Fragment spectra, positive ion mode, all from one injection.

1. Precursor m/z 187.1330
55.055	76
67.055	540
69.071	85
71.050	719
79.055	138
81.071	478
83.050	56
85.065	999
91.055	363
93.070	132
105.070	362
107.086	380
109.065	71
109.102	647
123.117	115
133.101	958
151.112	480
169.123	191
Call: Likely formula C10H18O3 ([M+H]+, ion C10H19O3+). Energy setting: 27.5.
Annotated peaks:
- m/z 55.055 C4H7+
- m/z 67.055 C5H7+
- m/z 69.071 C5H9+
- m/z 71.050 C4H7O+
- m/z 79.055 C6H7+
- m/z 81.071 C6H9+
- m/z 83.050 C5H7O+
- m/z 85.065 C5H9O+
- m/z 91.055 C7H7+ (loss of C3H12O3)
- m/z 93.070 C7H9+ (loss of C3H10O3)
- m/z 105.070 C8H9+ (loss of C2H10O3)
- m/z 107.086 C8H11+ (loss of C2H8O3)
- m/z 109.065 C7H9O+ (loss of C3H10O2)
- m/z 109.102 C8H13+ (loss of C2H6O3)
- m/z 123.117 C9H15+ (loss of CH2O2 + H2O)
- m/z 133.101 C10H13+ (loss of 3 H2O)
- m/z 151.112 C10H15O+ (loss of 2 H2O)
- m/z 169.123 C10H17O2+ (loss of H2O)

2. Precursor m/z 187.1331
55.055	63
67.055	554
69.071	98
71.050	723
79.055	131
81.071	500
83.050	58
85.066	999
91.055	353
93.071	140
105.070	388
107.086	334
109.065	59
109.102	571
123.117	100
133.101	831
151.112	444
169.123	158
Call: Likely formula C10H18O3 ([M+H]+, ion C10H19O3+). Energy setting: 27.5.
Annotated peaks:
- m/z 55.055 C4H7+
- m/z 67.055 C5H7+
- m/z 69.071 C5H9+
- m/z 71.050 C4H7O+
- m/z 79.055 C6H7+
- m/z 81.071 C6H9+
- m/z 83.050 C5H7O+
- m/z 85.066 C5H9O+
- m/z 91.055 C7H7+ (loss of C3H12O3)
- m/z 93.071 C7H9+ (loss of C3H10O3)
- m/z 105.070 C8H9+ (loss of C2H10O3)
- m/z 107.086 C8H11+ (loss of C2H8O3)
- m/z 109.065 C7H9O+ (loss of C3H10O2)
- m/z 109.102 C8H13+ (loss of C2H6O3)
- m/z 123.117 C9H15+ (loss of CH2O2 + H2O)
- m/z 133.101 C10H13+ (loss of 3 H2O)
- m/z 151.112 C10H15O+ (loss of 2 H2O)
- m/z 169.123 C10H17O2+ (loss of H2O)

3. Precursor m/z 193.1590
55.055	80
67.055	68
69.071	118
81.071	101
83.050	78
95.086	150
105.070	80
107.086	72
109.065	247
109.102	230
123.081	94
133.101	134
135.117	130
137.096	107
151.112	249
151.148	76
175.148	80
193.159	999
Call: Likely formula C13H20O ([M+H]+, ion C13H21O+). Energy setting: 27.5.
Candidates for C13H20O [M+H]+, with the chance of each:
- beta-ionone, CC(=O)C=CC1=C(C)CCCC1(C)C: 0.29
- 2-methyl-3-(2,6,6-trimethylcyclohex-2-en-1-yl)prop-2-enal, CC(C=O)=CC1C(C)=CCCC1(C)C: 0.04
- 3a,6-dimethyl-6a-propan-2-yl-3,4-dihydro-1H-pentalen-2-one, CC1=CCC2(C)CC(=O)CC12C(C)C: 0.04
- CC(C)=C1CCC2(C)CC(=O)CC12C: 0.03
- other: 0.60
Annotated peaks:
- m/z 55.055 C4H7+
- m/z 67.055 C5H7+
- m/z 69.071 C5H9+
- m/z 81.071 C6H9+
- m/z 83.050 C5H7O+
- m/z 95.086 C7H11+ (loss of C6H10O)
- m/z 105.070 C8H9+ (loss of C5H12O)
- m/z 107.086 C8H11+ (loss of C5H10O)
- m/z 109.065 C7H9O+ (loss of C6H12)
- m/z 109.102 C8H13+ (loss of C5H8O)
- m/z 123.081 C8H11O+ (loss of C5H10)
- m/z 133.101 C10H13+ (loss of C3H8O)
- m/z 135.117 C10H15+ (loss of C3H6O)
- m/z 137.096 C9H13O+ (loss of C4H8)
- m/z 151.112 C10H15O+ (loss of C3H6)
- m/z 151.148 C11H19+ (loss of C2H2O)
- m/z 175.148 C13H19+ (loss of H2O)
- m/z 193.159 C13H21O+ (precursor)

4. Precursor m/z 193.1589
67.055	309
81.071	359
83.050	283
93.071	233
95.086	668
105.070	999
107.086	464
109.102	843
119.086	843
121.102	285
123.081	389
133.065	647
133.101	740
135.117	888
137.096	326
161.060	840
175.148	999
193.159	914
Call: Likely formula C13H20O ([M+H]+, ion C13H21O+). Energy setting: 27.5.
Candidates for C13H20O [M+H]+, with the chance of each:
- Ionone, CC(=O)C=CC1C(C)=CCCC1(C)C: 0.09
- 1-(3-methyl-6-prop-1-en-2-ylcyclohex-2-en-1-yl)propan-2-one, C=C(C)C1CCC(C)=CC1CC(C)=O: 0.05
- pseudoionone, CC(=O)C=CC=C(C)CCC=C(C)C: 0.04
- other: 0.82
Annotated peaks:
- m/z 67.055 C5H7+
- m/z 81.071 C6H9+
- m/z 83.050 C5H7O+
- m/z 93.071 C7H9+
- m/z 95.086 C7H11+ (loss of C6H10O)
- m/z 105.070 C8H9+ (loss of C5H12O)
- m/z 107.086 C8H11+ (loss of C5H10O)
- m/z 109.102 C8H13+ (loss of C5H8O)
- m/z 119.086 C9H11+ (loss of C4H10O)
- m/z 121.102 C9H13+ (loss of C4H8O)
- m/z 123.081 C8H11O+ (loss of C5H10)
- m/z 133.101 C10H13+ (loss of C3H8O)
- m/z 135.117 C10H15+ (loss of C3H6O)
- m/z 137.096 C9H13O+ (loss of C4H8)
- m/z 175.148 C13H19+ (loss of H2O)
- m/z 193.159 C13H21O+ (precursor)

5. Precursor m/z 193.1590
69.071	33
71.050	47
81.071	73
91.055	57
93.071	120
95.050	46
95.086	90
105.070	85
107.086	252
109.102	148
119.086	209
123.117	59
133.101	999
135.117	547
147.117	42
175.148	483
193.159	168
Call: Likely formula C13H20O ([M+H]+, ion C13H21O+). Energy setting: 27.5.
Candidates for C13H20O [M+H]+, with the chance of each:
- Ionone, CC(=O)C=CC1C(C)=CCCC1(C)C: 0.09
- 1-(3-methyl-6-prop-1-en-2-ylcyclohex-2-en-1-yl)propan-2-one, C=C(C)C1CCC(C)=CC1CC(C)=O: 0.05
- pseudoionone, CC(=O)C=CC=C(C)CCC=C(C)C: 0.04
- other: 0.82
Annotated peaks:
- m/z 71.050 C4H7O+
- m/z 81.071 C6H9+
- m/z 91.055 C7H7+
- m/z 93.071 C7H9+
- m/z 95.050 C6H7O+ (loss of C7H14)
- m/z 95.086 C7H11+ (loss of C6H10O)
- m/z 105.070 C8H9+ (loss of C5H12O)
- m/z 107.086 C8H11+ (loss of C5H10O)
- m/z 109.102 C8H13+ (loss of C5H8O)
- m/z 119.086 C9H11+ (loss of C4H10O)
- m/z 123.117 C9H15+ (loss of C4H6O)
- m/z 133.101 C10H13+ (loss of C3H8O)
- m/z 135.117 C10H15+ (loss of C3H6O)
- m/z 147.117 C11H15+ (loss of C2H6O)
- m/z 175.148 C13H19+ (loss of H2O)
- m/z 193.159 C13H21O+ (precursor)

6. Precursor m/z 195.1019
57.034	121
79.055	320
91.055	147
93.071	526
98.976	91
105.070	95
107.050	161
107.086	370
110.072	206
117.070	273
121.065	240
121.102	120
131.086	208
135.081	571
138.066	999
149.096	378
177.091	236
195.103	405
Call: Likely formula C11H14O3 ([M+H]+, ion C11H15O3+). Energy setting: 27.5.
Annotated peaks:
- m/z 57.034 C3H5O+
- m/z 79.055 C6H7+
- m/z 91.055 C7H7+
- m/z 93.071 C7H9+
- m/z 105.070 C8H9+ (loss of C3H6O3)
- m/z 107.050 C7H7O+ (loss of C4H8O2)
- m/z 107.086 C8H11+ (loss of C3H4O3)
- m/z 117.070 C9H9+ (loss of C2H6O3)
- m/z 121.065 C8H9O+ (loss of C3H6O2)
- m/z 121.102 C9H13+ (loss of C2H2O3)
- m/z 131.086 C10H11+ (loss of CH2O2 + H2O)
- m/z 135.081 C9H11O+ (loss of C2H4O2)
- m/z 149.096 C10H13O+ (loss of CH2O2)
- m/z 177.091 C11H13O2+ (loss of H2O)
- m/z 195.103 C11H15O3+ (precursor)

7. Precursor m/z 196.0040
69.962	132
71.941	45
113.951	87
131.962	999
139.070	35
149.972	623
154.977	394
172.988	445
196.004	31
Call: Likely inorganic or metal-containing ion. Energy setting: 27.5.

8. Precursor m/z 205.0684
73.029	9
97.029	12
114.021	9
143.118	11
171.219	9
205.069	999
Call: Ion formula probably C6H14NaO6+. Energy setting: 27.5.

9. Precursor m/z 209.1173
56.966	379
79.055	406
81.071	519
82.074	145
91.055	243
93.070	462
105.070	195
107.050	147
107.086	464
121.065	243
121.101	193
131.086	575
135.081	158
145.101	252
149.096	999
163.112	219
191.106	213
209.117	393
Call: Tentatively 12-hydroxyjasmonic acid, O=C(O)CC1CCC(=O)C1CC=CCCO or a related isomer (C12H18O4, [M+H-H2O]+). Energy setting: 27.5.
Candidates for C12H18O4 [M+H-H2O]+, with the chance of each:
- 12-hydroxyjasmonic acid, O=C(O)CC1CCC(=O)C1CC=CCCO: 0.22
- 4'-hydroxyjasmonic acid, CC(O)C=CCC1C(=O)CCC1CC(=O)O: 0.06
- other: 0.72
Annotated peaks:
- m/z 79.055 C6H7+
- m/z 81.071 C6H9+
- m/z 91.055 C7H7+
- m/z 93.070 C7H9+
- m/z 105.070 C8H9+
- m/z 107.050 C7H7O+
- m/z 107.086 C8H11+
- m/z 121.065 C8H9O+ (loss of C4H8O2)
- m/z 121.101 C9H13+ (loss of C3H4O3)
- m/z 131.086 C10H11+ (loss of C2H6O3)
- m/z 135.081 C9H11O+ (loss of C3H6O2)
- m/z 145.101 C11H13+ (loss of CH2O2 + H2O)
- m/z 149.096 C10H13O+ (loss of C2H4O2)
- m/z 163.112 C11H15O+ (loss of CH2O2)
- m/z 191.106 C12H15O2+ (loss of H2O)
- m/z 209.117 C12H17O3+ (precursor)

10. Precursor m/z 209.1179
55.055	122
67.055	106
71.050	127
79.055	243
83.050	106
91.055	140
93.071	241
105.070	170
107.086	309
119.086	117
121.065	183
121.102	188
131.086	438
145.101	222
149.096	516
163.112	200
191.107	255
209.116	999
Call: Mass differences fit H2O to 191.107, CH2O2 to 163.112, C2H4O2 to 149.096, CH2O2 + H2O to 145.101. Tentative formulas, best first: C12H17O3+ 0.87. Assuming C12H17O3+: assigned ions: 191.107 C12H15O2+, 163.112 C11H15O+, 149.096 C10H13O+, 145.101 C11H13+, 131.086 C10H11+, 121.102 C9H13+, 121.065 C8H9O+, 119.086 C9H11+, 107.086 C8H11+, 105.070 C8H9+, 93.071 C7H9+, 91.055 C7H7+, 83.050 C5H7O+, 79.055 C6H7+, 71.050 C4H7O+, 67.055 C5H7+, 55.055 C4H7+. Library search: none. Energy setting: 27.5.

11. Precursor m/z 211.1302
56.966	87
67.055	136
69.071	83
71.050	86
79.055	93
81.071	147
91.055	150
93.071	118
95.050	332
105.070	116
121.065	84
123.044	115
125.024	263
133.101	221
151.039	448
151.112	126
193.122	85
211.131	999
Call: Ion formula probably C10H20NaO3+. This spectrum alone may not be enough to confirm it. Energy setting: 27.5.
Annotated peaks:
- m/z 67.055 C5H7+
- m/z 69.071 C5H9+
- m/z 71.050 C4H7O+
- m/z 79.055 C6H7+
- m/z 81.071 C6H9+
- m/z 91.055 C7H7+
- m/z 93.071 C7H9+
- m/z 95.050 C6H7O+
- m/z 105.070 C8H9+
- m/z 133.101 C10H13+ (loss of H7NaO3)
- m/z 151.112 C10H15O+ (loss of H5NaO2)
- m/z 211.131 C10H20NaO3+ (precursor)

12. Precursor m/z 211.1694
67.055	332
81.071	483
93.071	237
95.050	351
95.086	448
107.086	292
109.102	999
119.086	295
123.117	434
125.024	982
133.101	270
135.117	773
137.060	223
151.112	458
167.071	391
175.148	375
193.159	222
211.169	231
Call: Likely formula C13H22O2 ([M+H]+, ion C13H23O2+). Energy setting: 27.5.
Annotated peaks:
- m/z 67.055 C5H7+
- m/z 81.071 C6H9+
- m/z 93.071 C7H9+
- m/z 95.050 C6H7O+
- m/z 95.086 C7H11+
- m/z 107.086 C8H11+
- m/z 109.102 C8H13+
- m/z 123.117 C9H15+ (loss of C4H8O2)
- m/z 133.101 C10H13+ (loss of C3H10O2)
- m/z 135.117 C10H15+ (loss of C3H8O2)
- m/z 151.112 C10H15O+ (loss of C3H8O)
- m/z 175.148 C13H19+ (loss of 2 H2O)
- m/z 193.159 C13H21O+ (loss of H2O)
- m/z 211.169 C13H23O2+ (precursor)

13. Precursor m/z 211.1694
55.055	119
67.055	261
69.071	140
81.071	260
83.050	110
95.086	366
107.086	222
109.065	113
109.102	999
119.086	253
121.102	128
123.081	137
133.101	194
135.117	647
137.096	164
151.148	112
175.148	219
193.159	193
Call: Likely formula C13H22O2 ([M+H]+, ion C13H23O2+). Energy setting: 27.5.
Annotated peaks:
- m/z 55.055 C4H7+
- m/z 67.055 C5H7+
- m/z 69.071 C5H9+
- m/z 81.071 C6H9+
- m/z 83.050 C5H7O+
- m/z 95.086 C7H11+
- m/z 107.086 C8H11+
- m/z 109.065 C7H9O+
- m/z 109.102 C8H13+
- m/z 121.102 C9H13+ (loss of C4H10O2)
- m/z 123.081 C8H11O+ (loss of C5H12O)
- m/z 133.101 C10H13+ (loss of C3H10O2)
- m/z 135.117 C10H15+ (loss of C3H8O2)
- m/z 137.096 C9H13O+ (loss of C4H10O)
- m/z 151.148 C11H19+ (loss of C2H4O2)
- m/z 175.148 C13H19+ (loss of 2 H2O)
- m/z 193.159 C13H21O+ (loss of H2O)

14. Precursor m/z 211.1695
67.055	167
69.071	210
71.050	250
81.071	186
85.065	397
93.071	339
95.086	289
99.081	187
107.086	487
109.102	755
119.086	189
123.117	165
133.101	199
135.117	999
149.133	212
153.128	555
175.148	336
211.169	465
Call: Likely formula C13H22O2 ([M+H]+, ion C13H23O2+). Energy setting: 27.5.
Annotated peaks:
- m/z 67.055 C5H7+
- m/z 69.071 C5H9+
- m/z 71.050 C4H7O+
- m/z 81.071 C6H9+
- m/z 85.065 C5H9O+
- m/z 93.071 C7H9+
- m/z 95.086 C7H11+
- m/z 99.081 C6H11O+
- m/z 107.086 C8H11+
- m/z 109.102 C8H13+
- m/z 123.117 C9H15+ (loss of C4H8O2)
- m/z 133.101 C10H13+ (loss of C3H10O2)
- m/z 135.117 C10H15+ (loss of C3H8O2)
- m/z 149.133 C11H17+ (loss of C2H6O2)
- m/z 153.128 C10H17O+ (loss of C3H6O)
- m/z 175.148 C13H19+ (loss of 2 H2O)
- m/z 211.169 C13H23O2+ (precursor)

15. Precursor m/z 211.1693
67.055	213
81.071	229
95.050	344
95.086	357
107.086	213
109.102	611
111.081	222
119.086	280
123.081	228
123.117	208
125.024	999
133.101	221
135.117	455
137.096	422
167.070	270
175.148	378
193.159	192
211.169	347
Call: Likely formula C13H22O2 ([M+H]+, ion C13H23O2+). Energy setting: 27.5.
Annotated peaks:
- m/z 67.055 C5H7+
- m/z 81.071 C6H9+
- m/z 95.050 C6H7O+
- m/z 95.086 C7H11+
- m/z 107.086 C8H11+
- m/z 109.102 C8H13+
- m/z 111.081 C7H11O+
- m/z 123.081 C8H11O+ (loss of C5H12O)
- m/z 123.117 C9H15+ (loss of C4H8O2)
- m/z 133.101 C10H13+ (loss of C3H10O2)
- m/z 135.117 C10H15+ (loss of C3H8O2)
- m/z 137.096 C9H13O+ (loss of C4H10O)
- m/z 175.148 C13H19+ (loss of 2 H2O)
- m/z 193.159 C13H21O+ (loss of H2O)
- m/z 211.169 C13H23O2+ (precursor)

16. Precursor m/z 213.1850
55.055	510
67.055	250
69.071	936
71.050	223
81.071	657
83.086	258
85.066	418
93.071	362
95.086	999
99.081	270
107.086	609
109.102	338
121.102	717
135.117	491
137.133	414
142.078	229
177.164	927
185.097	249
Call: Likely formula C13H24O2 ([M+H]+, ion C13H25O2+). Energy setting: 27.5.
Annotated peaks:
- m/z 55.055 C4H7+
- m/z 67.055 C5H7+
- m/z 69.071 C5H9+
- m/z 71.050 C4H7O+
- m/z 81.071 C6H9+
- m/z 83.086 C6H11+
- m/z 85.066 C5H9O+
- m/z 93.071 C7H9+
- m/z 95.086 C7H11+
- m/z 99.081 C6H11O+
- m/z 107.086 C8H11+
- m/z 109.102 C8H13+
- m/z 135.117 C10H15+ (loss of C3H10O2)
- m/z 137.133 C10H17+ (loss of C3H8O2)
- m/z 177.164 C13H21+ (loss of 2 H2O)

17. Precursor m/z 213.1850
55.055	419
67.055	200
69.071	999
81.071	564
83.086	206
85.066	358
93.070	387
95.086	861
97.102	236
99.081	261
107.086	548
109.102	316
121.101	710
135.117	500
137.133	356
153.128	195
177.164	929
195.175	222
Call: Likely formula C13H24O2 ([M+H]+, ion C13H25O2+). Energy setting: 27.5.
Annotated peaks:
- m/z 55.055 C4H7+
- m/z 67.055 C5H7+
- m/z 69.071 C5H9+
- m/z 81.071 C6H9+
- m/z 83.086 C6H11+
- m/z 85.066 C5H9O+
- m/z 93.070 C7H9+
- m/z 95.086 C7H11+
- m/z 97.102 C7H13+
- m/z 99.081 C6H11O+
- m/z 107.086 C8H11+
- m/z 109.102 C8H13+
- m/z 135.117 C10H15+ (loss of C3H10O2)
- m/z 137.133 C10H17+ (loss of C3H8O2)
- m/z 153.128 C10H17O+ (loss of C3H8O)
- m/z 177.164 C13H21+ (loss of 2 H2O)
- m/z 195.175 C13H23O+ (loss of H2O)

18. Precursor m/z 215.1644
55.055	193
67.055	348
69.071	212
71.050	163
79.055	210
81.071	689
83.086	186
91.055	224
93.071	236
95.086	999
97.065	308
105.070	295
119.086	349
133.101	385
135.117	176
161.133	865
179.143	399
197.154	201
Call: Likely formula C12H22O3 ([M+H]+, ion C12H23O3+). Energy setting: 27.5.
Annotated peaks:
- m/z 55.055 C4H7+
- m/z 67.055 C5H7+
- m/z 69.071 C5H9+
- m/z 71.050 C4H7O+
- m/z 79.055 C6H7+
- m/z 81.071 C6H9+
- m/z 83.086 C6H11+
- m/z 91.055 C7H7+
- m/z 93.071 C7H9+
- m/z 95.086 C7H11+
- m/z 97.065 C6H9O+
- m/z 105.070 C8H9+
- m/z 119.086 C9H11+ (loss of C3H12O3)
- m/z 133.101 C10H13+ (loss of C2H10O3)
- m/z 135.117 C10H15+ (loss of C2H8O3)
- m/z 161.133 C12H17+ (loss of 3 H2O)
- m/z 179.143 C12H19O+ (loss of 2 H2O)
- m/z 197.154 C12H21O2+ (loss of H2O)

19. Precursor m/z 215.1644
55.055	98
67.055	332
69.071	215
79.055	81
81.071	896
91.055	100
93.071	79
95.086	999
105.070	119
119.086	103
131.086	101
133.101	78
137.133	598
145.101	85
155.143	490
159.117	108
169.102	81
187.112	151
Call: Likely formula C12H22O3 ([M+H]+, ion C12H23O3+). Energy setting: 27.5.
Annotated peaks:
- m/z 55.055 C4H7+
- m/z 67.055 C5H7+
- m/z 69.071 C5H9+
- m/z 79.055 C6H7+
- m/z 81.071 C6H9+
- m/z 91.055 C7H7+
- m/z 93.071 C7H9+
- m/z 95.086 C7H11+
- m/z 105.070 C8H9+
- m/z 119.086 C9H11+ (loss of C3H12O3)
- m/z 131.086 C10H11+ (loss of C2H12O3)
- m/z 133.101 C10H13+ (loss of C2H10O3)
- m/z 137.133 C10H17+ (loss of C2H6O3)
- m/z 145.101 C11H13+ (loss of CH10O3)
- m/z 155.143 C10H19O+ (loss of C2H4O2)

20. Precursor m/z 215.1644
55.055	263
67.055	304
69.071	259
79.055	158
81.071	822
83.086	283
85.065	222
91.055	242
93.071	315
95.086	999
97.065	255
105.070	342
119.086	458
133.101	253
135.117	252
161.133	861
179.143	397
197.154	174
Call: Likely formula C12H22O3 ([M+H]+, ion C12H23O3+). Energy setting: 27.5.
Annotated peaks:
- m/z 55.055 C4H7+
- m/z 67.055 C5H7+
- m/z 69.071 C5H9+
- m/z 79.055 C6H7+
- m/z 81.071 C6H9+
- m/z 83.086 C6H11+
- m/z 85.065 C5H9O+
- m/z 91.055 C7H7+
- m/z 93.071 C7H9+
- m/z 95.086 C7H11+
- m/z 97.065 C6H9O+
- m/z 105.070 C8H9+
- m/z 119.086 C9H11+ (loss of C3H12O3)
- m/z 133.101 C10H13+ (loss of C2H10O3)
- m/z 135.117 C10H15+ (loss of C2H8O3)
- m/z 161.133 C12H17+ (loss of 3 H2O)
- m/z 179.143 C12H19O+ (loss of 2 H2O)
- m/z 197.154 C12H21O2+ (loss of H2O)

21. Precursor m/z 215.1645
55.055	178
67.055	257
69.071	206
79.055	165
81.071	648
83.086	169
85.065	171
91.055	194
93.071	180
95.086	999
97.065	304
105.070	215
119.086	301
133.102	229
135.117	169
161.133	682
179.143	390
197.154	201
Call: Likely formula C12H22O3 ([M+H]+, ion C12H23O3+). Energy setting: 27.5.
Annotated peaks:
- m/z 55.055 C4H7+
- m/z 67.055 C5H7+
- m/z 69.071 C5H9+
- m/z 79.055 C6H7+
- m/z 81.071 C6H9+
- m/z 83.086 C6H11+
- m/z 85.065 C5H9O+
- m/z 91.055 C7H7+
- m/z 93.071 C7H9+
- m/z 95.086 C7H11+
- m/z 97.065 C6H9O+
- m/z 105.070 C8H9+
- m/z 119.086 C9H11+ (loss of C3H12O3)
- m/z 133.102 C10H13+ (loss of C2H10O3)
- m/z 135.117 C10H15+ (loss of C2H8O3)
- m/z 161.133 C12H17+ (loss of 3 H2O)
- m/z 179.143 C12H19O+ (loss of 2 H2O)
- m/z 197.154 C12H21O2+ (loss of H2O)

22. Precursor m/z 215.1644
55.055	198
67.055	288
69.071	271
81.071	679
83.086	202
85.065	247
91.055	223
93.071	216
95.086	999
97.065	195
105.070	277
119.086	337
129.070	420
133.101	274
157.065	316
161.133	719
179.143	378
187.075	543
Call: Likely formula C12H22O3 ([M+H]+, ion C12H23O3+). Energy setting: 27.5.
Annotated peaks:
- m/z 55.055 C4H7+
- m/z 67.055 C5H7+
- m/z 69.071 C5H9+
- m/z 81.071 C6H9+
- m/z 83.086 C6H11+
- m/z 85.065 C5H9O+
- m/z 91.055 C7H7+
- m/z 93.071 C7H9+
- m/z 95.086 C7H11+
- m/z 97.065 C6H9O+
- m/z 105.070 C8H9+
- m/z 119.086 C9H11+ (loss of C3H12O3)
- m/z 133.101 C10H13+ (loss of C2H10O3)
- m/z 161.133 C12H17+ (loss of 3 H2O)
- m/z 179.143 C12H19O+ (loss of 2 H2O)

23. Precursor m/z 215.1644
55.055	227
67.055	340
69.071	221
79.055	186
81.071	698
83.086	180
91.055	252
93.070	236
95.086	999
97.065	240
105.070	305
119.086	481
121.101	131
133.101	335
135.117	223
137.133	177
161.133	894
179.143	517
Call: Likely formula C12H22O3 ([M+H]+, ion C12H23O3+). Energy setting: 27.5.
Annotated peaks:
- m/z 55.055 C4H7+
- m/z 67.055 C5H7+
- m/z 69.071 C5H9+
- m/z 79.055 C6H7+
- m/z 81.071 C6H9+
- m/z 83.086 C6H11+
- m/z 91.055 C7H7+
- m/z 93.070 C7H9+
- m/z 95.086 C7H11+
- m/z 97.065 C6H9O+
- m/z 105.070 C8H9+
- m/z 119.086 C9H11+ (loss of C3H12O3)
- m/z 121.101 C9H13+ (loss of C3H10O3)
- m/z 133.101 C10H13+ (loss of C2H10O3)
- m/z 135.117 C10H15+ (loss of C2H8O3)
- m/z 137.133 C10H17+ (loss of C2H6O3)
- m/z 161.133 C12H17+ (loss of 3 H2O)
- m/z 179.143 C12H19O+ (loss of 2 H2O)

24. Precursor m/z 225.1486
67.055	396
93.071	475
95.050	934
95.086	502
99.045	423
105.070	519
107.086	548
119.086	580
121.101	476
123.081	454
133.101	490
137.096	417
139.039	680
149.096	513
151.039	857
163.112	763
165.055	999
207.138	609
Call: Mass differences fit H2O to 207.138. Fragments with one fitting formula: 163.112 C11H15O+, 149.096 C10H13O+, 139.039 C7H7O3+, 137.096 C9H13O+, 133.101 C10H13+, 123.081 C8H11O+, 121.101 C9H13+, 119.086 C9H11+, 107.086 C8H11+, 105.070 C8H9+, 99.045 C5H7O2+, 95.086 C7H11+, 95.050 C6H7O+, 93.071 C7H9+. Formula: undetermined. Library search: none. Energy setting: 27.5.

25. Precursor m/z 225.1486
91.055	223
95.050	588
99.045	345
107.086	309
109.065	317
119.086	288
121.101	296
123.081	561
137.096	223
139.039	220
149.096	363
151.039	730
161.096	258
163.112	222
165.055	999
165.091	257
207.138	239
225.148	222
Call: Likely formula C13H20O3 ([M+H]+, ion C13H21O3+). Energy setting: 27.5.
Annotated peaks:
- m/z 91.055 C7H7+
- m/z 95.050 C6H7O+
- m/z 99.045 C5H7O2+
- m/z 107.086 C8H11+
- m/z 109.065 C7H9O+
- m/z 119.086 C9H11+
- m/z 121.101 C9H13+
- m/z 123.081 C8H11O+
- m/z 137.096 C9H13O+ (loss of C4H8O2)
- m/z 139.039 C7H7O3+ (loss of C6H14)
- m/z 149.096 C10H13O+ (loss of C3H8O2)
- m/z 161.096 C11H13O+ (loss of C2H8O2)
- m/z 163.112 C11H15O+ (loss of C2H6O2)
- m/z 165.091 C10H13O2+ (loss of C3H8O)
- m/z 207.138 C13H19O2+ (loss of H2O)
- m/z 225.148 C13H21O3+ (precursor)

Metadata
Organism listed for the study: Osmanthus fragrans
Acquired on: Q Exactive
Project: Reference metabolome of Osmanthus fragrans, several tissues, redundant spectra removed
